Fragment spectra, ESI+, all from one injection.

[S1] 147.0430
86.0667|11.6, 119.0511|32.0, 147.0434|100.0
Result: The ion is C9H7O2+. A better scan would help confirm this. RT 1.1 min.

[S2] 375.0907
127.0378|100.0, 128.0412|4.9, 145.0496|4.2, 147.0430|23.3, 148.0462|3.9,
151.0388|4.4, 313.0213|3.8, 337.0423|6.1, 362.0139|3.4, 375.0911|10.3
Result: Likely formula C15H18O11 ([M+H]+, ion C15H19O11+). A better scan would help confirm this. Estimated probability 0.76. RT 1.1 min.
Peak assignments: 127.0378 C6H7O3+; 145.0496 C6H9O4+; 147.0430 C9H7O2+; 151.0388 C8H7O3+; 375.0911 C15H19O11+ (precursor)

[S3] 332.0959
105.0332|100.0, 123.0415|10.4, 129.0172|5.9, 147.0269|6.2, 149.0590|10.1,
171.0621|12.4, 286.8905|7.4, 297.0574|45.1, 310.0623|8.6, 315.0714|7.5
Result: Likely formula C13H14O9 ([M+NH4]+, ion C13H18NO9+). A better scan would help confirm this. Estimated probability 0.93. RT 1.2 min.
Candidates for C13H14O9 [M+NH4]+, with the chance of each: 2-benzoyloxy-3,4,5-trihydroxyhexanedioic acid, O=C(OC(C(=O)O)C(O)C(O)C(O)C(=O)O)c1ccccc1 0.45; O=C(OC(C(O)C(=O)O)C(O)C(O)C(=O)O)c1ccccc1 (in silico) 0.04; none of these 0.51
Peak assignments: 105.0332 C7H5O+; 129.0172 C5H5O4+; 147.0269 C5H7O5+; 149.0590 C9H9O2+; 297.0574 C13H13O8+; 315.0714 C13H15O9+

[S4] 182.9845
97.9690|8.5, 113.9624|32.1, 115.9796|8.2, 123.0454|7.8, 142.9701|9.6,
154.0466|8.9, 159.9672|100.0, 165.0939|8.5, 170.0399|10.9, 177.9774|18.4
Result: Reads as inorganic or metal-containing ion. Estimated probability 0.80. RT 1.2 min.

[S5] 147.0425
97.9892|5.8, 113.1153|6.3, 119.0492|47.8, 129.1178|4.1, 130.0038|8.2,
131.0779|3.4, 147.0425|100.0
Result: Tentative composition C9H7O2+. A better scan would help confirm this. Estimated probability 0.70. RT 1.2 min.
Peak assignments: 119.0492 C8H7O+; 147.0425 C9H7O2+ (precursor)

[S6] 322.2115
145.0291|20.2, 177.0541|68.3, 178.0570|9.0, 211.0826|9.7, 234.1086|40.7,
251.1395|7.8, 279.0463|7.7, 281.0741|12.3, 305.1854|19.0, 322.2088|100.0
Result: Likely formula C17H27N3O3 ([M+H]+, ion C17H28N3O3+). RT 1.2 min.

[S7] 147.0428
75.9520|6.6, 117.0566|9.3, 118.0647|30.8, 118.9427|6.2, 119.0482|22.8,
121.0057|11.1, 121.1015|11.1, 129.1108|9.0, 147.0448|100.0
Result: Neutral losses: CO to 119.0482. Formula: undetermined. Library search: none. RT 1.3 min.

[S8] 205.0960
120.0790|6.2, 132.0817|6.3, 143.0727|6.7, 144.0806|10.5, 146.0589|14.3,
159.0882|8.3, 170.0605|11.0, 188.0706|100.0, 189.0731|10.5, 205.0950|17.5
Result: [M+H]+ of C11H12N2O2, probably Tryptophan, NC(Cc1c[nH]c2ccccc12)C(=O)O. Class: Indoles and derivatives. A better scan would help confirm this. Estimated probability 0.79. RT 1.3 min.
Candidates for C11H12N2O2 [M+H]+, with the chance of each: Tryptophan, NC(Cc1c[nH]c2ccccc12)C(=O)O 0.79; none of these 0.21
Peak assignments: 120.0790 C8H10N+; 144.0806 C10H10N+; 146.0589 C9H8NO+; 188.0706 C11H10NO2+; 205.0950 C11H13N2O2+ (precursor)

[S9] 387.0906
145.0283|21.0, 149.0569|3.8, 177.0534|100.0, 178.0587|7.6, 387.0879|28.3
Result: Tentatively O-Feruloylgalactaric acid, COc1cc(C=CC(=O)OC(C(=O)O)C(O)C(O)C(O)C(=O)O)ccc1O (C16H18O11, [M+H]+). Estimated probability 0.50. RT 1.3 min.
Candidates for C16H18O11 [M+H]+, with the chance of each: O-Feruloylgalactaric acid, COc1cc(C=CC(=O)OC(C(=O)O)C(O)C(O)C(O)C(=O)O)ccc1O 0.50; none of these 0.50
Peak assignments: 145.0283 C9H5O2+; 177.0534 C10H9O3+; 387.0879 C16H19O11+ (precursor)

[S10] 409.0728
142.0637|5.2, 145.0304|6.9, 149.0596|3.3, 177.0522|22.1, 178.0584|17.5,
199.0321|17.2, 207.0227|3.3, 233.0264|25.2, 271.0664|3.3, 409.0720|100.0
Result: [M+Na]+ of C16H18O11, probably O-Feruloylgalactaric acid, COc1cc(C=CC(=O)OC(C(=O)O)C(O)C(O)C(O)C(=O)O)ccc1O. Class: Organooxygen compounds. A better scan would help confirm this. Estimated probability 0.80. RT 1.3 min.
Candidates for C16H18O11 [M+Na]+, with the chance of each: O-Feruloylgalactaric acid, COc1cc(C=CC(=O)OC(C(=O)O)C(O)C(O)C(O)C(=O)O)ccc1O 0.80; none of these 0.20
Peak assignments: 149.0596 C9H9O2+ (*C=Cc1ccc(O)c(OC)c1); 271.0664 C8H15O10+; 409.0720 C16H18NaO11+ (precursor)

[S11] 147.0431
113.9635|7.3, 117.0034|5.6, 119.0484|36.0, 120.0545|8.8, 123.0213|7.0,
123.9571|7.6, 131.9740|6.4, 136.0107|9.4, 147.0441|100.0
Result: Tentative composition C9H7O2+. RT 1.3 min.

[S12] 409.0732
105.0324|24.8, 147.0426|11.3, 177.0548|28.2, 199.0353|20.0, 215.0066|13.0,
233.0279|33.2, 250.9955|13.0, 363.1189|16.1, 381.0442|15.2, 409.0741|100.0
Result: The ion is C16H18NaO11+. A better scan would help confirm this. RT 1.3 min.

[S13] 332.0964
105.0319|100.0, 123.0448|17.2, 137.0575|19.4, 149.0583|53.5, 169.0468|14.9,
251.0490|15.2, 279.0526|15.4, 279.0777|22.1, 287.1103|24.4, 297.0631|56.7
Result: Likely formula C13H14O9 ([M+NH4]+, ion C13H18NO9+). A better scan would help confirm this. Estimated probability 0.90. RT 1.3 min.
Candidates for C13H14O9 [M+NH4]+, with the chance of each: 2-benzoyloxy-3,4,5-trihydroxyhexanedioic acid, O=C(OC(C(=O)O)C(O)C(O)C(O)C(=O)O)c1ccccc1 0.40; O=C(OC(C(O)C(=O)O)C(O)C(O)C(=O)O)c1ccccc1 (in silico) 0.03; none of these 0.57
Peak assignments: 105.0319 C7H5O+; 137.0575 C8H9O2+; 149.0583 C9H9O2+; 169.0468 C8H9O4+

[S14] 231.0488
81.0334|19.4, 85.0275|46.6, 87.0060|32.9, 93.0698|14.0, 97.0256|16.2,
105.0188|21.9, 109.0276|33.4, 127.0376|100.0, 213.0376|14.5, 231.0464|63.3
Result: Tentative composition C9H11O7+. A better scan would help confirm this. Estimated probability 0.84. RT 1.3 min.
Peak assignments: 81.0334 C5H5O+; 85.0275 C4H5O2+; 87.0060 C3H3O3+; 105.0188 C3H5O4+; 109.0276 C6H5O2+; 127.0376 C6H7O3+; 213.0376 C9H9O6+; 231.0464 C9H11O7+ (precursor)

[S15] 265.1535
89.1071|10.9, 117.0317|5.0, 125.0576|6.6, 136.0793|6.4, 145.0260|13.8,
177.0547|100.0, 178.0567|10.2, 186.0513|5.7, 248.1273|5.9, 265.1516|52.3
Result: Tentatively Feruloylputrescine, COc1cc(C=CC(=O)NCCCCN)ccc1O or a related isomer (C14H20N2O3, [M+H]+). Estimated probability 0.58. RT 1.4 min.
Candidates for C14H20N2O3 [M+H]+, with the chance of each: Feruloylputrescine, COc1cc(C=CC(=O)NCCCCN)ccc1O 0.43; COc1ccc(C=CC(=O)NCCCCN)cc1O 0.26; none of these 0.31
Peak assignments: 89.1071 C4H13N2+; 117.0317 C8H5O+; 125.0576 C7H9O2+; 145.0260 C9H5O2+; 177.0547 C10H9O3+; 248.1273 C14H18NO3+; 265.1516 C14H21N2O3+ (precursor)

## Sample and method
Organism or sample type: Citrus sinensis
Instrument: maXis 4G
Preparation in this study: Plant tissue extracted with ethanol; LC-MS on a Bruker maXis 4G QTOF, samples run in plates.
Sample metadata: material: Roots; hlb disease rating: 3.5; genotype: rootstock: Cleopatra Mandarin; strain: Temple
Project: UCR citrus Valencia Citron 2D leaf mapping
